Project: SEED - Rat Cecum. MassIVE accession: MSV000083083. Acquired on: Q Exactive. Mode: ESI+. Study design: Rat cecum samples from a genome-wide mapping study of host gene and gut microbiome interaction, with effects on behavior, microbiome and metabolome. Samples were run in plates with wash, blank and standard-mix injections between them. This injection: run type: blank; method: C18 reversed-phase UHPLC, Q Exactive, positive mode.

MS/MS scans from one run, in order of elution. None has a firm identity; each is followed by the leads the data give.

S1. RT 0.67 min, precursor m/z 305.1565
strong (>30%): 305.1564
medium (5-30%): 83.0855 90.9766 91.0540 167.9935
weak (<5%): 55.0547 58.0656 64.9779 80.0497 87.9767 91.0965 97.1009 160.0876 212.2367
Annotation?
Unknown.

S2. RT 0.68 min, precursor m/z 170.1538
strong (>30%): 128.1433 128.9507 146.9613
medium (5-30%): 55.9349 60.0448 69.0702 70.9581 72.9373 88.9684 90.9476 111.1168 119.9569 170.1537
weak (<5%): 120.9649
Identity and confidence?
Best ion formula, uncertain: C10H20NO+. Some main peaks are unassigned, so the spectrum may be mixed.

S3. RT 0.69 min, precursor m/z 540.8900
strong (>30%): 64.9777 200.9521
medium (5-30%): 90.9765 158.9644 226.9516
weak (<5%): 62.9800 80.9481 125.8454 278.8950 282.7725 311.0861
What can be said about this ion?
Reads as inorganic or metal-containing ion. Confidence 0.80.

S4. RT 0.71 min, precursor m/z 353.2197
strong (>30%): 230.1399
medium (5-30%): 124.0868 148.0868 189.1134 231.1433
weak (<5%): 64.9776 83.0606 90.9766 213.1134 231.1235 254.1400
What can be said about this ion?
No confident match or formula.

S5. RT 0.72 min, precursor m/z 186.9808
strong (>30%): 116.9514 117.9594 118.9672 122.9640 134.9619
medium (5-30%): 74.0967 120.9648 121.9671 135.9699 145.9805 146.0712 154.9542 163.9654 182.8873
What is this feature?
Reads as inorganic or metal-containing ion. Confidence 0.80.

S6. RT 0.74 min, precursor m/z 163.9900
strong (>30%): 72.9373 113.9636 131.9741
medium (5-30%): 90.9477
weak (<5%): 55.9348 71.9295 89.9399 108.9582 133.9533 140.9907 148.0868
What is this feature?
Reads as inorganic or metal-containing ion. Confidence 0.80.

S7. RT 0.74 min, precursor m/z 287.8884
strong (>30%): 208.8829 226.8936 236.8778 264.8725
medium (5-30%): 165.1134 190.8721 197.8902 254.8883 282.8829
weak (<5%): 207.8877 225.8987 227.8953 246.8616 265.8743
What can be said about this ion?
Reads as inorganic or metal-containing ion. Confidence 0.80.

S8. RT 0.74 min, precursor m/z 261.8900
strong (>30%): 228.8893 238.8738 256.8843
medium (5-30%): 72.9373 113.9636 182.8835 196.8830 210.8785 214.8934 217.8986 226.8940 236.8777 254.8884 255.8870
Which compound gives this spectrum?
Reads as inorganic or metal-containing ion. Confidence 0.80.

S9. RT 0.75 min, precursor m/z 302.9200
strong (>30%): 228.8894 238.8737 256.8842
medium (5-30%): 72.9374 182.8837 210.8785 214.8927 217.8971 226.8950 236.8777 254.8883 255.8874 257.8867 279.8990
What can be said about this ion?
Reads as inorganic or metal-containing ion. Confidence 0.80.

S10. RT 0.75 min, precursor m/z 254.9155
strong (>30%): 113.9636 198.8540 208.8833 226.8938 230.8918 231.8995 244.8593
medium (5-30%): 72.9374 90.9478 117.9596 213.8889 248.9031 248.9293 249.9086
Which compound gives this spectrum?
Reads as inorganic or metal-containing ion. Confidence 0.80.

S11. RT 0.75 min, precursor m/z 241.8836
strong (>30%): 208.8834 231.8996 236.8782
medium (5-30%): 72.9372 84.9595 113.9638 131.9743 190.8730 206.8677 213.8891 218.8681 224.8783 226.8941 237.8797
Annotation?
Reads as inorganic or metal-containing ion. Confidence 0.80.

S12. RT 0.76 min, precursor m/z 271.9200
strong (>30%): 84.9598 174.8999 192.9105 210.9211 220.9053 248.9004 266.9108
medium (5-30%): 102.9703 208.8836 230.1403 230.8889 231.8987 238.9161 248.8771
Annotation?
Reads as inorganic or metal-containing ion. Confidence 0.80.

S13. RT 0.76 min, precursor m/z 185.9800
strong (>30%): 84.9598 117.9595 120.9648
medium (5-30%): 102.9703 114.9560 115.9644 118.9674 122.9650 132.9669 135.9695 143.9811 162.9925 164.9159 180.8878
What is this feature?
Reads as inorganic or metal-containing ion. Confidence 0.80.

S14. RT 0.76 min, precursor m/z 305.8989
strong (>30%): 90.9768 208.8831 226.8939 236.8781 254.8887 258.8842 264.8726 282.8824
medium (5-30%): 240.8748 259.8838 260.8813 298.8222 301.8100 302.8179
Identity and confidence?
Reads as inorganic or metal-containing ion. Confidence 0.80.

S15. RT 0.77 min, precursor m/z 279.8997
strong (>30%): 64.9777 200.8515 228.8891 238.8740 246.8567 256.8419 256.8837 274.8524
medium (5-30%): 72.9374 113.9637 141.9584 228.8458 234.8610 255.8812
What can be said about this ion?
Reads as inorganic or metal-containing ion. Confidence 0.80.

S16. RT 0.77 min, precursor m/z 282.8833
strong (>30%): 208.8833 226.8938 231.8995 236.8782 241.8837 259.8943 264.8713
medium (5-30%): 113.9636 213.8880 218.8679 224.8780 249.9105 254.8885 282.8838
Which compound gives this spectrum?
Reads as inorganic or metal-containing ion. Confidence 0.80.

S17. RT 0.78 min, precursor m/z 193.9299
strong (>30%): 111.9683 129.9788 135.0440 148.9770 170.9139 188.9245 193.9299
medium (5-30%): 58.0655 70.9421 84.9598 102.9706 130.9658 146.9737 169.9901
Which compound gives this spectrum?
Reads as inorganic or metal-containing ion. Confidence 0.80.

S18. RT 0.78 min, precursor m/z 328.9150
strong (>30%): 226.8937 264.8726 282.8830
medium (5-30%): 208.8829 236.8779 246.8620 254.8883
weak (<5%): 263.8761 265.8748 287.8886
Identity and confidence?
Reads as inorganic or metal-containing ion. Confidence 0.80.

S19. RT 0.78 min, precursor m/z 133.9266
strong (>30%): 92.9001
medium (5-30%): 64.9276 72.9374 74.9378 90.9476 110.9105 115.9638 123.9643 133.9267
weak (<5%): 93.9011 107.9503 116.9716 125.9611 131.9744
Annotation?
Reads as inorganic or metal-containing ion. Confidence 0.80.

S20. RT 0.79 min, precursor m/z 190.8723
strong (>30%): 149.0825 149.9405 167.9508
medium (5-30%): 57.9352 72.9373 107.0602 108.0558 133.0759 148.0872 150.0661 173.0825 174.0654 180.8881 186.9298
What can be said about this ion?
No annotation.

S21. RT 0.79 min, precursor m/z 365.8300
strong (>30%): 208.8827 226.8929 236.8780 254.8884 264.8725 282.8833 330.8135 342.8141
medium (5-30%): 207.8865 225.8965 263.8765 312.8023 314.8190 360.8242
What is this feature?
Reads as inorganic or metal-containing ion. Confidence 0.80.

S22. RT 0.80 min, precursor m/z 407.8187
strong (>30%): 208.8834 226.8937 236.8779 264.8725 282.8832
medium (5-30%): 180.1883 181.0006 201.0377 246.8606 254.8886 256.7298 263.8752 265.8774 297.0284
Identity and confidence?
Reads as inorganic or metal-containing ion. Confidence 0.80.

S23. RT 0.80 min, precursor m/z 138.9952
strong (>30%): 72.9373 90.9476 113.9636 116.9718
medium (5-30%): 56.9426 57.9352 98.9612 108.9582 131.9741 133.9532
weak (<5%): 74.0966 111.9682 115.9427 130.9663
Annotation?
Reads as inorganic or metal-containing ion. Confidence 0.80.

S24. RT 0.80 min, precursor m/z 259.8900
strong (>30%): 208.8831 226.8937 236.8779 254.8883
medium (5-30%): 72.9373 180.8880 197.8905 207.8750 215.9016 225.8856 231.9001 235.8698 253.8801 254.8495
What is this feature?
Reads as inorganic or metal-containing ion. Confidence 0.80.

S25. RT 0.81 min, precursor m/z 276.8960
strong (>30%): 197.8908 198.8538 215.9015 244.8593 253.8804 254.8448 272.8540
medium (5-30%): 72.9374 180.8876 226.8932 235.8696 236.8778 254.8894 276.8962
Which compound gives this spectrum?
Reads as inorganic or metal-containing ion. Confidence 0.80.

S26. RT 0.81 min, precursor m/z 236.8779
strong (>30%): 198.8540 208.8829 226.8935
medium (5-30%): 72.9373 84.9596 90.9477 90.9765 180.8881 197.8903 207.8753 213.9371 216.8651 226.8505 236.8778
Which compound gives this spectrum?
Reads as inorganic or metal-containing ion. Confidence 0.80.

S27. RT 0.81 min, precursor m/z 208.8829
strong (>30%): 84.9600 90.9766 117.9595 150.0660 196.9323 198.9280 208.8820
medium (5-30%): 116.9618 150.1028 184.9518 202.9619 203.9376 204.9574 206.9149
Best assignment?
Reads as inorganic or metal-containing ion. Confidence 0.65.

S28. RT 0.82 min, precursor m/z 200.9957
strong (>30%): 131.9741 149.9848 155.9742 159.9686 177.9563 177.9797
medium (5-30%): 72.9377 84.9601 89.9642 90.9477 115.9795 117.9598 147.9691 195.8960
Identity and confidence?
Reads as inorganic or metal-containing ion. Confidence 0.80.

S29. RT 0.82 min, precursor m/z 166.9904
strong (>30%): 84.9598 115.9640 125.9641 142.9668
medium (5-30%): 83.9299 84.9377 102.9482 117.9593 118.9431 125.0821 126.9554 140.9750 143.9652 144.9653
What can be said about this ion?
Reads as inorganic or metal-containing ion. Confidence 0.80.
